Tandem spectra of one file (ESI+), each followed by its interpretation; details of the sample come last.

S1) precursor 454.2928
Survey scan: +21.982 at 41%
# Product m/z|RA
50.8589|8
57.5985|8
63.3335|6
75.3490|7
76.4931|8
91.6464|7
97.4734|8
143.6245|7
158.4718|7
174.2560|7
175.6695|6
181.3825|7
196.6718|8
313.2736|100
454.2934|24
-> Ion formula probably C21H45NO7P+. This scan alone may not settle the call. Retention 262 s. Energy setting: 21.
Annotated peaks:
  454.2934 = C21H45NO7P+ (precursor)
  313.2736 = C19H37O3+

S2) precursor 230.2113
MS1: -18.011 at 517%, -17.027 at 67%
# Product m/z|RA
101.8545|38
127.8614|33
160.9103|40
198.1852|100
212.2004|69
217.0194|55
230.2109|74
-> Ion formula probably C13H28NO2+. Retention 218 s. Energy setting: 21.
Annotated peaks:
  230.2109 = C13H28NO2+ (precursor)
  212.2004 = C13H26NO+ (H2O lost)
  198.1852 = C12H24NO+ (CH4O lost)

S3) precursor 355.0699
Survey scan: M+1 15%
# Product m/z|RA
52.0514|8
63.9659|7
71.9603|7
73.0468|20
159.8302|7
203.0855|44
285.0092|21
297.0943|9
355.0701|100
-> Reads as siloxane background ion. Retention 231 s. Energy setting: 21.

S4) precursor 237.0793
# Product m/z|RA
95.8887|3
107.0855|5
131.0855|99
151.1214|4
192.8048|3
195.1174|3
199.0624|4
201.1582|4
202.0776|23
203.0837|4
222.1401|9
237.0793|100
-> No formula scored well. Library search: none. The spectrum may be mixed. Retention 224 s. Energy setting: 21.

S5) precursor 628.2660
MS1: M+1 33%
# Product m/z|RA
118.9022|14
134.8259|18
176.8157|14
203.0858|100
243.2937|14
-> Candidate ion formulas, none certain: C22H46NO19+ (score 0.11, explains 40%). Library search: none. Retention 180 s. Energy setting: 21.

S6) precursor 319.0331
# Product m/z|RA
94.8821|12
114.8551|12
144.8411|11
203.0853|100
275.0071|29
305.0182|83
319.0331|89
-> Candidate ion formulas, none certain: C12H16ClN2O2S2+ (score 0.14, explains 70%). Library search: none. Retention 181 s. Energy setting: 21.

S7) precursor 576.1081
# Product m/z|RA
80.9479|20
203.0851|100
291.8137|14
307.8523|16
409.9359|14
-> Reads as inorganic or metal-containing ion. Retention 130 s. Energy setting: 21.

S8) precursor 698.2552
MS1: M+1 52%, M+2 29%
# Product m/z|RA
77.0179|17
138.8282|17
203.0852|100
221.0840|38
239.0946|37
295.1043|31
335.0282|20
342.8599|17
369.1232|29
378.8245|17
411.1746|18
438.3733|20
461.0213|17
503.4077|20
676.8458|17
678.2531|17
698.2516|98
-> Candidate ion formulas, none certain: C34H40N3O13+ (score 0.10, explains 52%). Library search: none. Retention 133 s. Energy setting: 21.

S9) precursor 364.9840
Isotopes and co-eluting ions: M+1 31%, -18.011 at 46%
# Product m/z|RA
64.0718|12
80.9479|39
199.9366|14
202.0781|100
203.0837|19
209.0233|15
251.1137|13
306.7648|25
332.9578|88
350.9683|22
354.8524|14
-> Reads as inorganic or metal-containing ion. This scan alone may not settle the call. Retention 157 s. Energy setting: 21.

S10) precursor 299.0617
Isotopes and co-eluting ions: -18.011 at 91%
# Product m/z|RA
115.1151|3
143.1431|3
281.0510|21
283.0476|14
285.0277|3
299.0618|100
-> Ion formula C20H12OP+; adduct and structure open. Possibly formed in the source. Retention 268 s. Energy setting: 21.

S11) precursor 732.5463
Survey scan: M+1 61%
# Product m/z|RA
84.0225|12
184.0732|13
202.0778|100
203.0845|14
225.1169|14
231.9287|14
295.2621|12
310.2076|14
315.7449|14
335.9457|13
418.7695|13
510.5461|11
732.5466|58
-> [M+NH4]+ of C36H74O13; probably PPG (12), CC(O)COC(C)COC(C)COC(C)COC(C)COC(C)COC(C)COC(C)COC(C)COC(C)COC(C)COC(C)CO or a near isomer. This scan alone may not settle the call. Retention 187 s. Energy setting: 21.
Candidates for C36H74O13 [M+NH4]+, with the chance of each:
  PPG (12), CC(O)COC(C)COC(C)COC(C)COC(C)COC(C)COC(C)COC(C)COC(C)COC(C)COC(C)COC(C)CO: 38%
  other: 62%
Annotated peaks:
  732.5466 = C36H78NO13+ (precursor)
  295.2621 = C19H35O2+
  203.0845 = C16H11+
  202.0778 = C16H10+•
  184.0732 = C9H12O4+•

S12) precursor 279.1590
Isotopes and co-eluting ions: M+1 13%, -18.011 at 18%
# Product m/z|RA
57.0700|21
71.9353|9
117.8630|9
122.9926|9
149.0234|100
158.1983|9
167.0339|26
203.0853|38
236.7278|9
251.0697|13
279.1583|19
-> C16H23O4+; most likely C16H22O4 as [M+H]+. No structure assigned. Likely class: Benzene and substituted derivatives. This scan alone may not settle the call. Retention 152 s. Energy setting: 21.
Candidates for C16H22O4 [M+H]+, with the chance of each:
  Dibutyl phthalate, CCCCOC(=O)c1ccccc1C(=O)OCCCC: 30%
  Diisobutyl phthalate, CC(C)COC(=O)c1ccccc1C(=O)OCC(C)C: 14%
  other: 56%
Annotated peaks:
  279.1583 = C16H23O4+ (precursor)
  167.0339 = C8H7O4+
  149.0234 = C8H5O3+
  57.0700 = C4H9+

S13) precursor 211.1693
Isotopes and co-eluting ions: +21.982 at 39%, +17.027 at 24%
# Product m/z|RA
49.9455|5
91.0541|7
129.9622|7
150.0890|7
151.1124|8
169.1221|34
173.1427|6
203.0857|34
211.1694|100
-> Ion formula C13H23O2+; adduct and structure open. Retention 151 s. Energy setting: 21.

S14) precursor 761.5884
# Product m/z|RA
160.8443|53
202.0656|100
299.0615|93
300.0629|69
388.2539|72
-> Ion formula probably C42H83NO8P+. What was isolated is the M+1 isotope of that ion. Retention 170 s. Energy setting: 21.

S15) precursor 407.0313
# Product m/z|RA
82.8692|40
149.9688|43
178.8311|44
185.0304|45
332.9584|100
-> Reads as inorganic or metal-containing ion. Retention 190 s. Energy setting: 21.

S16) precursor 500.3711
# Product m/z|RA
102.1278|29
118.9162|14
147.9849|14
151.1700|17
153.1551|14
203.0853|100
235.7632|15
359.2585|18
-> Ion formula probably C29H51NNaO4+. This ion alone may not settle the call. The spectrum may be mixed. Retention 206 s. Energy setting: 21.

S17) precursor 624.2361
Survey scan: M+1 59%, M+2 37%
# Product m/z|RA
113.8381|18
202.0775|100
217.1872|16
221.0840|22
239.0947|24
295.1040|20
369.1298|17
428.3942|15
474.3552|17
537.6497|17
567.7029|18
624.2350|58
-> No formula scored well. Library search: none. Retention 224 s. Energy setting: 21.

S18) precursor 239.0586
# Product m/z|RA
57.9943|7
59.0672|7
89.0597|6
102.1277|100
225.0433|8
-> No formula scored well. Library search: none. The spectrum may be mixed. Retention 201 s. Energy setting: 21.

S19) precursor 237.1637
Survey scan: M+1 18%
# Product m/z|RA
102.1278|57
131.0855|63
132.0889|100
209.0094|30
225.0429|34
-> Ion formula C18H21+; adduct and structure open. This scan alone may not settle the call. Some main peaks are unassigned, so the spectrum may be mixed. Retention 168 s. Energy setting: 21.

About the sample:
Sample origin: Homo sapiens; human cytomegalovirus
Acquired on: Thermo Orbitrap Exploris 240
Strain: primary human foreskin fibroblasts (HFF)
Method: positive mode, reversed phase C18
Treatment: HCMV infection with vehicle (water)
Time: 72 hours post infection
Material: cultured primary fibroblast cells
Sample: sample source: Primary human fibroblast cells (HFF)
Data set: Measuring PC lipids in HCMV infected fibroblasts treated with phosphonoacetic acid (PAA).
